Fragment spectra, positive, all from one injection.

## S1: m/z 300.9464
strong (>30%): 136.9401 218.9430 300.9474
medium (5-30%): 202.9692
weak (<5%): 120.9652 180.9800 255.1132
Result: Reads as inorganic or metal-containing ion. Estimated probability 0.80. RT 30 s.

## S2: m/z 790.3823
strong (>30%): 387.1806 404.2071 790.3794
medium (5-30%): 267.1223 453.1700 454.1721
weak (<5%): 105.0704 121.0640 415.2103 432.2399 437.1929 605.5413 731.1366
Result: Ion C44H56NO12+, likely [2M+NH4]+ of C22H26O6; structure open. Another ion of the same compound would help confirm this. Estimated probability 0.71. RT 35 s.
Peak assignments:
m/z 105.0704 C8H9+
m/z 267.1223 C14H19O5+
m/z 387.1806 C22H27O6+
m/z 404.2071 C22H30NO6+
m/z 415.2103 C24H31O6+
m/z 453.1700 C29H25O5+
m/z 454.1721 C21H28NO10+
m/z 790.3794 precursor

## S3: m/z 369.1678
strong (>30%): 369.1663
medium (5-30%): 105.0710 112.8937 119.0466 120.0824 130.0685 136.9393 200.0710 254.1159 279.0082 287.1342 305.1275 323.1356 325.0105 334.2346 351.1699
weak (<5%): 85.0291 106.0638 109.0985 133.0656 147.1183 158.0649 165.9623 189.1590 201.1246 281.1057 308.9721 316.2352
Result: By mass alone: 85.0291 C4H5O2+. No formula scored well. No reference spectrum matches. RT 35 s.

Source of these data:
Organism or sample type: Homo sapiens
Clinical group: Pre-diabetic
Method: reversed-phase LC-MS QTOF positive mode
Neuropathy: no neuropathy
Material: plasma
Project: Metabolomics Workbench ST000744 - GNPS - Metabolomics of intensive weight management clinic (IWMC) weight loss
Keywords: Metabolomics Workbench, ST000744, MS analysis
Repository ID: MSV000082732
